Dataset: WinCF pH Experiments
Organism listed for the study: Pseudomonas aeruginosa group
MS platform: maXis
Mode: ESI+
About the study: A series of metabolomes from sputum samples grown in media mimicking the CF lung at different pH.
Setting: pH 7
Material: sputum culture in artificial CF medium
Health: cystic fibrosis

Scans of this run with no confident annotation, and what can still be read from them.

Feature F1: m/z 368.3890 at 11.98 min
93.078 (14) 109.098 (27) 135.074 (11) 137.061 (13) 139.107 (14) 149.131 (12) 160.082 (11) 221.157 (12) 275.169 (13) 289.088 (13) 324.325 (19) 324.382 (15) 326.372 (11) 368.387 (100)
Ion formula probably C24H50NO+. This scan alone may not settle the call. Much of the strong signal is not assigned to this ion.

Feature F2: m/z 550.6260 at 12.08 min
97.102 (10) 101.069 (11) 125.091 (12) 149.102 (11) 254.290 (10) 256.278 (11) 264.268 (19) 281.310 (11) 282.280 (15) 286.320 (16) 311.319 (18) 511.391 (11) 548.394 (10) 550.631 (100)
Ion formula probably C38H80N+. This scan alone may not settle the call.

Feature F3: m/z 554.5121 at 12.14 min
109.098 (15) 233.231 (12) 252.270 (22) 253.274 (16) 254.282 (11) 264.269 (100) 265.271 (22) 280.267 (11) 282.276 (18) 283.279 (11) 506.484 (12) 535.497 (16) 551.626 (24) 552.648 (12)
Probably Cer 34:1;O3, C34H67NO4, as [M+H]+.

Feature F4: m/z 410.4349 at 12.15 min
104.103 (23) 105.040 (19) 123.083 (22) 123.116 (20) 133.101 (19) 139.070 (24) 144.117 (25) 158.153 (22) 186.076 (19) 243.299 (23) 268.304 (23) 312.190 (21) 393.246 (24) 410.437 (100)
Ion formula probably C27H56NO+. This scan alone may not settle the call. Much of the strong signal is not assigned to this ion.

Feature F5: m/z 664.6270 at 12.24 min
101.071 (10) 135.115 (11) 221.160 (8) 252.268 (26)(C17H34N+) 264.268 (100)(C18H34N+) 265.272 (11) 282.279 (19)(C18H36NO+) 301.145 (9) 382.367 (9)(C24H48NO2+) 495.266 (17) 628.601 (10)(C42H78NO2+ (2 H2O lost)) 660.642 (9) 661.599 (8) 662.746 (11)
Tentatively the lipid Cer 42:2;O3 (C42H81NO4, [M+H]+). This scan alone may not settle the call.

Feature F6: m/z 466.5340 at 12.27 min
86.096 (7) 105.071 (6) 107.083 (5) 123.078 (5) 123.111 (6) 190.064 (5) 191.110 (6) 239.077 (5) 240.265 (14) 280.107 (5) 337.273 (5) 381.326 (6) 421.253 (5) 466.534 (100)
Ion formula probably C32H68N+. This scan alone may not settle the call.

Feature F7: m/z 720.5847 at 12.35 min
121.103 (13) 124.085 (13) 167.180 (14)(C12H23+) 183.097 (14) 184.072 (100) 199.147 (13)(C15H19+) 230.155 (13) 247.159 (13) 325.297 (13) 449.434 (15)(C30H57O2+) 529.476 (13)(C32H66O3P+ (C8H17NO4 lost)) 577.515 (16)(C37H69O4+ (C3H14NO3P lost)) 578.531 (14) 718.614 (13)
Tentatively the lipid PC O-32:0 (C40H82NO7P, [M+H]+). This scan alone may not settle the call.

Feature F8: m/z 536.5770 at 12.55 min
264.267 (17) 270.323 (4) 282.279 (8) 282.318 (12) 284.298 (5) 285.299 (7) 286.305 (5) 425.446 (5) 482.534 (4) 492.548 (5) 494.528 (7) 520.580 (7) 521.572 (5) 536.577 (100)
Ion formula probably C36H74NO+.

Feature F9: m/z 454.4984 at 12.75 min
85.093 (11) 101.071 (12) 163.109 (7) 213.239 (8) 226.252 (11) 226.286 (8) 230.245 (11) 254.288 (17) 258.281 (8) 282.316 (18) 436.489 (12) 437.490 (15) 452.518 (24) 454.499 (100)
Ion formula probably C30H64NO+.

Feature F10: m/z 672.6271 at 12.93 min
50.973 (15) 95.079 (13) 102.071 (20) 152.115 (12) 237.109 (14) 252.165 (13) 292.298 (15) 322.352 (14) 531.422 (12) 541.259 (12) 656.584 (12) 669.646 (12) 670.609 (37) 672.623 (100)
Composition C42H83NNaO3+; not identified further. This ion alone may not settle the call.

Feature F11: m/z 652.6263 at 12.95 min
85.100 (4) 252.269 (20)(C17H34N+) 253.273 (8) 261.273 (3) 264.269 (100)(C18H34N+) 264.327 (5) 265.272 (28) 282.279 (23)(C18H36NO+) 283.286 (6) 292.305 (7) 296.267 (3) 614.620 (3) 632.633 (7) 633.637 (7)
C41H82NO4+; most likely C41H81NO4 as [M+H]+. No structure assigned. Likely class: Sphingolipids.

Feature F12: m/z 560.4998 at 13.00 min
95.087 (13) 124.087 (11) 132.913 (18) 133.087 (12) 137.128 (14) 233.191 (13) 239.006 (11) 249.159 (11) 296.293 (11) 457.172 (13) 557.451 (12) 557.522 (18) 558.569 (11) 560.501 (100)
Composition C34H67NNaO3+; not identified further. This ion alone may not settle the call.

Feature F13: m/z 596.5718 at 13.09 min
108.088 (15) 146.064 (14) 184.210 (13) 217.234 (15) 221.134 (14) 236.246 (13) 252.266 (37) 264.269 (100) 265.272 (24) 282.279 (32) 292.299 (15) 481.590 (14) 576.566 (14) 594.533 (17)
Precursor loses HF to 576.566.

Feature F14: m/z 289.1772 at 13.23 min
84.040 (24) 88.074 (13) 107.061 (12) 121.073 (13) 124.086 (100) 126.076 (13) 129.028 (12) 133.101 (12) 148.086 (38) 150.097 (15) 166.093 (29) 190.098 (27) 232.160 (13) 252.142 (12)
Low-mass fragments fit 133.101 C10H13+.

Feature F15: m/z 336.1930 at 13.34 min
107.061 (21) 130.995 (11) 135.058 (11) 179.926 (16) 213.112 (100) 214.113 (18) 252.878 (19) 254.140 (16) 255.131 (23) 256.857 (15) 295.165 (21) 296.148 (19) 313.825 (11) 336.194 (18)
Ion formula probably C18H22N7+. Much of the strong signal is not assigned to this ion.

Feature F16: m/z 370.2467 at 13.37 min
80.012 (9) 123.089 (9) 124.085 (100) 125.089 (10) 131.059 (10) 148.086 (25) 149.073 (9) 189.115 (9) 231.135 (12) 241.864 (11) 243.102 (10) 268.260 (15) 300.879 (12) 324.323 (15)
Low-mass fragments fit 148.086 C8H10N3+.

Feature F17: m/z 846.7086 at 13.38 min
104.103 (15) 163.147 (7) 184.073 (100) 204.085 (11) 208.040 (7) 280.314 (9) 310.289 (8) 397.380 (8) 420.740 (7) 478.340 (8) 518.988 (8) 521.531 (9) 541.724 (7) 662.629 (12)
Ion formula probably C48H98N2O7P+. The selected precursor is its M+1 isotope peak.

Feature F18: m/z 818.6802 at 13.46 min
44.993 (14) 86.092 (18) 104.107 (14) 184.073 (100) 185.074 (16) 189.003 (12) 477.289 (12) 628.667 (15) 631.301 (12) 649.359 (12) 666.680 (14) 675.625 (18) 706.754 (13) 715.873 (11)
Ion formula probably C46H94N2O7P+. The selected precursor is its M+1 isotope peak.
